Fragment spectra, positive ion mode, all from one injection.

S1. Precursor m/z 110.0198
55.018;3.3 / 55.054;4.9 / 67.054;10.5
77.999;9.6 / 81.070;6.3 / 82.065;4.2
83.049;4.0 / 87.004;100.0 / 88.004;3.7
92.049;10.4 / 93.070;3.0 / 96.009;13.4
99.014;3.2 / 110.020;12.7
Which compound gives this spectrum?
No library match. Formula: undetermined. Observed at 412 s.

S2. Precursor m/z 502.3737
57.070;18.8 C4H9+ / 71.085;42.1 C5H11+ / 85.101;28.8 C6H13+
89.060;100.0 / 121.065;43.3 C8H9O+ / 133.086;64.2
165.091;35.8 C10H13O2+ / 177.112;19.8 / 209.117;14.0 C12H17O3+
247.205;22.3 C17H27O+ / 291.231;29.4 / 359.206;46.0 C18H31O7+
462.297;21.7 / 485.347;27.1 C27H49O7+
Which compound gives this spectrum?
[M+NH4]+ of C27H48O7; a weak lead is CCCCCCCCCc1ccc(OCCOCCOCCOCCOCCOCCO)cc1 or something close to it. Observed at 426 s.
Structure candidates for C27H48O7 [M+NH4]+, most likely first: CCCCCCC(C)(C)c1ccc(OCCOCCOCCOCCOCCOCCO)cc1, p=0.21; CCCCCCCCCc1ccc(OCCOCCOCCOCCOCCOCCO)cc1, p=0.14; something else, p=0.65

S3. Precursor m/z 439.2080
55.018;17.2 C3H3O+ / 69.070;9.7 C5H9+ / 81.070;9.9 C6H9+
111.080;64.8 C7H11O+ / 112.084;10.3 / 220.169;47.9
227.200;13.2 C14H27O2+ / 338.095;11.0 / 363.156;52.9 C21H24NaO4+
407.182;100.0 C23H28NaO5+ / 408.186;15.5 / 409.198;24.3 C23H30NaO5+
422.305;25.3 / 439.209;47.5 C24H32NaO6+ precursor
Best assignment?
Ion formula probably C24H32NaO6+. Observed at 417 s.

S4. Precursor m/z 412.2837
143.085;9.0 C11H11+ / 170.117;17.7 C9H16NO2+ / 175.111;7.8 C12H15O+
182.117;71.8 C10H16NO2+ / 196.096;10.2 C10H14NO3+ / 213.163;14.1 C16H21+
214.107;100.0 / 217.195;8.7 C16H25+ / 225.164;10.3 C17H21+
231.174;9.4 C16H23O+ / 312.253;7.3 C18H34NO3+ / 384.289;9.0 C25H38NO2+
394.273;29.5 C26H36NO2+ / 412.284;62.1 C26H38NO3+ precursor
Best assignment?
Composition C26H38NO3+; not identified further. Observed at 425 s.

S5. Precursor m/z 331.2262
69.070;19.3 C5H9+ / 95.049;28.0 C6H7O+ / 95.085;18.9 C7H11+
109.101;53.9 C8H13+ / 121.101;18.5 C9H13+ / 123.044;24.7 C7H7O2+
135.117;23.2 C10H15+ / 141.054;27.7 C7H9O3+ / 189.163;23.4 C14H21+
191.179;26.1 C14H23+ / 295.205;28.8 C21H27O+ / 303.078;100.0
313.215;37.3 C21H29O2+ / 331.226;39.5 C21H31O3+ precursor
Annotation?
C21H31O3+; most likely C21H30O3 as [M+H]+. No structure assigned. Observed at 420 s.

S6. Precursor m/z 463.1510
55.054;10.7 C4H7+ / 83.049;17.5 C5H7O+ / 111.080;28.0 C7H11O+
263.083;12.0 C15H16ClO2+ / 303.076;18.4 C17H16ClO3+ / 327.121;18.5
331.071;21.7 C18H16ClO4+ / 331.115;10.9 / 343.107;13.6
361.120;9.4 C20H22ClO4+ / 375.135;12.4 C21H24ClO4+ / 387.137;16.4 C22H24ClO4+
419.124;57.8 C22H24ClO6+ / 463.151;100.0 C24H28ClO7+ precursor
Best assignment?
Ion formula probably C24H28ClO7+. Observed at 416 s.

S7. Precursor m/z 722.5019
57.070;16.1 C4H9+ / 71.085;35.3 C5H11+ / 85.101;22.1 C6H13+
87.044;23.6 C4H7O2+ / 89.060;100.0 C4H9O2+ / 102.091;13.1
121.065;12.3 C8H9O+ / 131.070;9.0 C6H11O3+ / 133.086;66.4 C6H13O3+
147.080;9.1 C10H11O+ / 177.112;20.1 C8H17O4+ / 247.205;21.2 C17H27O+
291.231;25.9 C19H31O2+ / 340.320;8.1 C21H42NO2+
Identity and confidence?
[M+NH4]+ of C37H68O12; a weak lead is CCCCCCCCCc1ccc(OCCOCCOCCOCCOCCOCCOCCOCCOCCOCCOCCO)cc1 or something close to it. Likely class: Phenol ethers. Observed at 422 s.
Structure candidates for C37H68O12 [M+NH4]+, most likely first: CCCCCCCCCc1ccc(OCCOCCOCCOCCOCCOCCOCCOCCOCCOCCOCCO)cc1, p=0.37; CCCCCCC(C)(C)c1ccc(OCCOCCOCCOCCOCCOCCOCCOCCOCCOCCOCCO)cc1, p=0.11; CCC(C)CCC(CC)c1ccc(OCCOCCOCCOCCOCCOCCOCCOCCOCCOCCOCCO)cc1, p=0.06; something else, p=0.46

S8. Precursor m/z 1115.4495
195.062;42.1 C8H12NaO4+ / 255.083;7.4 C10H16NaO6+ / 281.099;87.5 C12H18NaO6+
341.120;8.0 C14H22NaO8+ / 367.135;61.6 C16H24NaO8+ / 427.156;7.2 C18H28NaO10+
453.172;39.5 C20H30NaO10+ / 513.193;7.0 C22H34NaO12+ / 539.209;27.0
599.230;7.4 / 625.244;19.4 C28H42NaO14+ / 711.280;13.2 C32H48NaO16+
797.317;8.9 C36H54NaO18+ / 1115.449;100.0 C50H76NaO26+ precursor
Identity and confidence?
C50H76NaO26+; most likely C50H76O26 as [M+Na]+. No structure assigned. Observed at 417 s.
Structure candidates for C50H76O26 [M+Na]+, most likely first: CC(=O)OC(C)CC(=O)OC(C)CC(=O)OC(C)CC(=O)OC(C)CC(=O)OC(C)CC(=O)OC(C)CC(=O)OC(C)CC(=O)OC(C)CC(=O)OC(C)CC(=O)OC(C)CC(=O)OC(C)CC(=O)OC(C)CC(=O)O (in silico), p=0.15; something else, p=0.85

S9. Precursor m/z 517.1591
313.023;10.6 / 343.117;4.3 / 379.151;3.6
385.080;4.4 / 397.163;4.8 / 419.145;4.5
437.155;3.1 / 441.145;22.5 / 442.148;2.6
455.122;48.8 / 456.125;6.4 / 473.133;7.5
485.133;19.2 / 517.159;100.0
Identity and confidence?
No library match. Formula candidates: C20H29N4O10S+ (score 0.09, explains 92%). Neutral losses: CH4O to 485.133. Observed at 421 s.

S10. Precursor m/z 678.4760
57.070;17.5 C4H9+ / 71.085;38.0 C5H11+ / 85.101;24.4 C6H13+
87.044;20.1 C4H7O2+ / 89.060;100.0 C4H9O2+ / 121.065;15.3 C8H9O+
131.070;7.2 C6H11O3+ / 133.086;63.0 C6H13O3+ / 147.080;9.6 C10H11O+
165.091;9.5 C10H13O2+ / 177.112;17.7 C8H17O4+ / 247.205;21.8 C17H27O+
291.231;26.5 C19H31O2+ / 661.451;6.0 C35H65O11+
Identity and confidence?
[M+NH4]+ of C35H64O11; a weak lead is CCCCCCCCCc1ccc(OCCOCCOCCOCCOCCOCCOCCOCCOCCOCCO)cc1 or something close to it. Observed at 424 s.
Structure candidates for C35H64O11 [M+NH4]+, most likely first: CCCCCCCCCc1ccc(OCCOCCOCCOCCOCCOCCOCCOCCOCCOCCO)cc1, p=0.18; CCCCCCC(C)(C)c1ccc(OCCOCCOCCOCCOCCOCCOCCOCCOCCOCCO)cc1, p=0.14; CC(C)CC(C)CC(C)c1ccc(OCCOCCOCCOCCOCCOCCOCCOCCOCCOCCO)cc1, p=0.06; something else, p=0.62

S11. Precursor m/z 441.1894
55.018;31.9 C3H3O+ / 69.033;12.8 C4H5O+ / 81.070;10.3 C6H9+
111.080;100.0 C7H11O+ / 220.169;28.3 / 341.138;13.4 C20H21O5+
351.158;26.7 C22H23O4+ / 369.169;20.6 C22H25O5+ / 379.153;73.8 C23H23O5+
380.157;10.3 / 397.163;19.7 C23H25O6+ / 422.305;26.8
423.308;11.8 / 441.190;84.7 C25H29O7+ precursor
What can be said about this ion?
C25H29O7+; most likely C25H28O7 as [M+H]+. No structure assigned. This scan alone may not settle the call. Observed at 407 s.

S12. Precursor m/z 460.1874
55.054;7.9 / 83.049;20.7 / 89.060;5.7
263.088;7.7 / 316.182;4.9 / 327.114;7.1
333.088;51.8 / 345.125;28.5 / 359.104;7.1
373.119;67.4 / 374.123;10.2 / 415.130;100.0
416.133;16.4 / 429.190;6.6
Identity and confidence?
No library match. Formula: undetermined. Neutral losses: C2H7N to 415.130. Fragments with one fitting formula: 89.060 C4H9O2+, 83.049 C5H7O+, 55.054 C4H7+. Observed at 426 s.

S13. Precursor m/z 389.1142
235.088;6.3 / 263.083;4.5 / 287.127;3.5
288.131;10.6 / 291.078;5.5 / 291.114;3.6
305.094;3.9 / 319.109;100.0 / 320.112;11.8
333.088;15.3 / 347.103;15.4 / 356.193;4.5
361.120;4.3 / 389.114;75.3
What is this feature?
Reads as metal adduct ion. Observed at 424 s.

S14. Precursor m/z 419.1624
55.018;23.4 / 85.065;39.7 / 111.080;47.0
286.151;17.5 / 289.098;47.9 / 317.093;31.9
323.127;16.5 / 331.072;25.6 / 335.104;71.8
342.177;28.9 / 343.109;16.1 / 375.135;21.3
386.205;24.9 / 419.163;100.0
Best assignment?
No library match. Formula: undetermined. Fragments with one fitting formula: 111.080 C7H11O+, 85.065 C5H9O+, 55.018 C3H3O+. Observed at 420 s.

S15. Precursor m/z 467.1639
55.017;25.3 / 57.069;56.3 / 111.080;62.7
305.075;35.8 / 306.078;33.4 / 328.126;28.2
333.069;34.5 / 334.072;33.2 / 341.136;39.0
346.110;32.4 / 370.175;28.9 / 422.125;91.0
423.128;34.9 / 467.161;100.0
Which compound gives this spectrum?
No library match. Formula: undetermined. Fragments with one fitting formula: 111.080 C7H11O+, 57.069 C4H9+, 55.017 C3H3O+. Observed at 420 s.

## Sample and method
Species: Alternaria
Acquired on: Q Exactive
Preparation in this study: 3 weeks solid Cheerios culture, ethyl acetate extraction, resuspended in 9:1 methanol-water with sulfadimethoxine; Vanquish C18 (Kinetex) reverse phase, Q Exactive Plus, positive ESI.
Material: fungal culture extract
Method: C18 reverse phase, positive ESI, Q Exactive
Time: 3 weeks
Extract: ethyl acetate
Data set: Chemical and Genetic Fungal Diversity
